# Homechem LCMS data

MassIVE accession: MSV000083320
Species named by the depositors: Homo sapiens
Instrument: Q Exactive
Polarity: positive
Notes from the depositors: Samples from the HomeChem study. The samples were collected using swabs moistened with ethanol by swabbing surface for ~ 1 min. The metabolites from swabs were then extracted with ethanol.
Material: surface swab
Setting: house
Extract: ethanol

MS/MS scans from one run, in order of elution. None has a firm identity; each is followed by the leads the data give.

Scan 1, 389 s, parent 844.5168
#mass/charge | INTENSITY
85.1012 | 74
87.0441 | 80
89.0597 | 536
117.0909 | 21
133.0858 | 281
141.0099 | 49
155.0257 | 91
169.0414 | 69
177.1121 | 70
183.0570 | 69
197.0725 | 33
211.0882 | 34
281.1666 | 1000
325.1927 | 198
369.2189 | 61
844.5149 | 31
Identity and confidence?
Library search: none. No confident formula. By mass alone: 133.0858 C6H13O3+, 89.0597 C4H9O2+, 87.0441 C4H7O2+, 85.1012 C6H13+. Possible markers: 133.0858 (polyethylene glycol unit), 89.0597 (polyethylene glycol unit).

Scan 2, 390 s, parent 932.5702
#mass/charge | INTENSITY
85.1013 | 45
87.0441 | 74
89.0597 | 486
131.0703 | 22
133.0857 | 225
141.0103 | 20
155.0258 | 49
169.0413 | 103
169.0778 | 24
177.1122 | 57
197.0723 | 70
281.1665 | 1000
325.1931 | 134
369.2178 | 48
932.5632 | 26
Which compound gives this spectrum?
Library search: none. No confident formula. By mass alone: 133.0857 C6H13O3+, 89.0597 C4H9O2+, 87.0441 C4H7O2+. Possible markers: 133.0857 (polyethylene glycol unit), 89.0597 (polyethylene glycol unit).

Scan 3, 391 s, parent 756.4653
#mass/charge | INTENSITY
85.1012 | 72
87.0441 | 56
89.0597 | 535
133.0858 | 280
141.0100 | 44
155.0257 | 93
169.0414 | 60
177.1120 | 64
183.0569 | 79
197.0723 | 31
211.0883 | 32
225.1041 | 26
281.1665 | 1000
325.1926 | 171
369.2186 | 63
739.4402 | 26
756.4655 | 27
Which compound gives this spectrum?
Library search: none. Formula candidates: C36H71NO13P+ (score 0.32, explains 100%). By mass alone: 133.0858 C6H13O3+, 89.0597 C4H9O2+, 87.0441 C4H7O2+, 85.1012 C6H13+. Possible markers: 133.0858 (polyethylene glycol unit), 89.0597 (polyethylene glycol unit).

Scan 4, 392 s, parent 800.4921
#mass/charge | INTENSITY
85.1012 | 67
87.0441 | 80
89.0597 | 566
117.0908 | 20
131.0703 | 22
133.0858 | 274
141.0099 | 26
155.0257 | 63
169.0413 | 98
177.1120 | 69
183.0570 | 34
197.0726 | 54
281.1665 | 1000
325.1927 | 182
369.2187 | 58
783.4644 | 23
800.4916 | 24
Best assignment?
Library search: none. No confident formula. By mass alone: 133.0858 C6H13O3+, 89.0597 C4H9O2+, 87.0441 C4H7O2+, 85.1012 C6H13+. Possible markers: 133.0858 (polyethylene glycol unit), 89.0597 (polyethylene glycol unit).

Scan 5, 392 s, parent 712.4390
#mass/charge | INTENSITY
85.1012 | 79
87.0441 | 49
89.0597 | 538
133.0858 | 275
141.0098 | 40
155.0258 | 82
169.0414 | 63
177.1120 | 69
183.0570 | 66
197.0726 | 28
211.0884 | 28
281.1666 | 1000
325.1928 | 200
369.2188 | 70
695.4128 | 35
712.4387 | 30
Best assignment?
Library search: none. Formula candidates: C34H67NO12P+ (score 0.81, explains 100%). Under C34H67NO12P+: main product ions: 369.2188 C20H34O4P+, 325.1928 C18H30O3P+, 177.1120 C8H17O4+, 133.0858 C6H13O3+, 89.0597 C4H9O2+, 87.0441 C4H7O2+, 85.1012 C6H13+.

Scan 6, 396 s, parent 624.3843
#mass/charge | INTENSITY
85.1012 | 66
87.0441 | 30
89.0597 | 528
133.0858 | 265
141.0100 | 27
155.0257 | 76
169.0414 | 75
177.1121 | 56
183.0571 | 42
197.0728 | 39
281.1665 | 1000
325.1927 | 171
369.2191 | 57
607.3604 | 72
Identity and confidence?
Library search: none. No confident formula. By mass alone: 133.0858 C6H13O3+, 89.0597 C4H9O2+, 85.1012 C6H13+. Possible markers: 133.0858 (polyethylene glycol unit), 89.0597 (polyethylene glycol unit).

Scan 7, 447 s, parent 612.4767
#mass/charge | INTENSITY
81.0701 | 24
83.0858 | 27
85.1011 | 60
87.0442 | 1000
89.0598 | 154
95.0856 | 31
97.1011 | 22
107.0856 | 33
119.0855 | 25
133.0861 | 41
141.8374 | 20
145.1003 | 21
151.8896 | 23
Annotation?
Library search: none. Formula candidates: C42H62NO2+ (score 0.65, explains 80%). Under C42H62NO2+: assigned ions: 87.0442 C4H7O2+, 85.1011 C6H13+.

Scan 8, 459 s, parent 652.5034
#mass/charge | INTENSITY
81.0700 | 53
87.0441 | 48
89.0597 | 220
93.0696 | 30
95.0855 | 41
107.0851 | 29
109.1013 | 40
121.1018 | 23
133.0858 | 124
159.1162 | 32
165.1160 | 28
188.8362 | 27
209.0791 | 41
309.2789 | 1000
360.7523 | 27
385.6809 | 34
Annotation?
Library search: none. No confident formula. By mass alone: 133.0858 C6H13O3+, 89.0597 C4H9O2+, 81.0700 C6H9+. Possible markers: 89.0597 (polyethylene glycol unit).

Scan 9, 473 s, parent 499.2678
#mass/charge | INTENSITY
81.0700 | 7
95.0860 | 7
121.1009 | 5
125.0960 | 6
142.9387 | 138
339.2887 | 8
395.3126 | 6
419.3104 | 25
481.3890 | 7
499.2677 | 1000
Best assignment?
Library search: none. No confident formula. Mass differences fit SO3 to 419.3104. By mass alone: 95.0860 C7H11+, 81.0700 C6H9+.

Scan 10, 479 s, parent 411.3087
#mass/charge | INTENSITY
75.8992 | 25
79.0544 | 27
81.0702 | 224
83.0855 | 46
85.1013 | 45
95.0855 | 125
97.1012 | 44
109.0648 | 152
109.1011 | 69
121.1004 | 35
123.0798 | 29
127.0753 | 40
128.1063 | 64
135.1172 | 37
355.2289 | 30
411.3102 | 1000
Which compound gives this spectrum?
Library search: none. No confident formula. By mass alone: 135.1172 C10H15+, 127.0753 C7H11O2+, 109.1011 C8H13+, 109.0648 C7H9O+, 97.1012 C7H13+, 95.0855 C7H11+, 85.1013 C6H13+, 83.0855 C6H11+, 81.0702 C6H9+, 79.0544 C6H7+.

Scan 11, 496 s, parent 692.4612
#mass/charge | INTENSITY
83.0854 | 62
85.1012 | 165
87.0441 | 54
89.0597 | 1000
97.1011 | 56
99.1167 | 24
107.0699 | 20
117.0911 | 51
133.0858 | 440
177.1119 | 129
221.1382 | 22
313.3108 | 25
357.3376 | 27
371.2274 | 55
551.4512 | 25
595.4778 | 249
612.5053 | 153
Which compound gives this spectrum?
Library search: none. No confident formula. Mass differences fit SO3 to 612.5053. By mass alone: 133.0858 C6H13O3+, 117.0911 C6H13O2+, 97.1011 C7H13+, 89.0597 C4H9O2+, 87.0441 C4H7O2+, 85.1012 C6H13+, 83.0854 C6H11+. Possible markers: 133.0858 (polyethylene glycol unit), 89.0597 (polyethylene glycol unit).

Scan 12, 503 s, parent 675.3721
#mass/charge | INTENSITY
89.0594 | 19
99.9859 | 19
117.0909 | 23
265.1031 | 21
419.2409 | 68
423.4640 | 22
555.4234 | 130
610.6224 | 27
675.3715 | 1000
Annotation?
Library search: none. No confident formula. By mass alone: 117.0909 C6H13O2+, 89.0594 C4H9O2+.

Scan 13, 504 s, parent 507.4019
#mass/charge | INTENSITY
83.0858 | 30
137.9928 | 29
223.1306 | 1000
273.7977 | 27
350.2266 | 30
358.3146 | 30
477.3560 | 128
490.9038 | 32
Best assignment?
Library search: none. Formula candidates: C29H56NaO5+ (score 0.12, explains 71%).

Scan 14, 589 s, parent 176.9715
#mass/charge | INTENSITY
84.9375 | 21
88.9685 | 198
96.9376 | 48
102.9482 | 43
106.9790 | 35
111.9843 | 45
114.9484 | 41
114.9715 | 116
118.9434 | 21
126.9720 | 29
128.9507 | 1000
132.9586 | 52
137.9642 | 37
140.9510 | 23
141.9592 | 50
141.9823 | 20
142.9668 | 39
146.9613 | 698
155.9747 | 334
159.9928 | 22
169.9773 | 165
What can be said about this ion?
Reads as inorganic or metal-containing ion.

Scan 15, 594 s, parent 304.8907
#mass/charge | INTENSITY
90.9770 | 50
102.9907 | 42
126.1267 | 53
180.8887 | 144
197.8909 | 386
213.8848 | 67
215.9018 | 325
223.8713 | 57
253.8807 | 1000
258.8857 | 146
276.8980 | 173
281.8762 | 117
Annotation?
Reads as inorganic or metal-containing ion.

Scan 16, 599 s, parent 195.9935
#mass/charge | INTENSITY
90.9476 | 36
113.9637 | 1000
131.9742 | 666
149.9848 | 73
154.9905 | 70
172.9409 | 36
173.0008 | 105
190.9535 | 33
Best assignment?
Reads as inorganic or metal-containing ion.
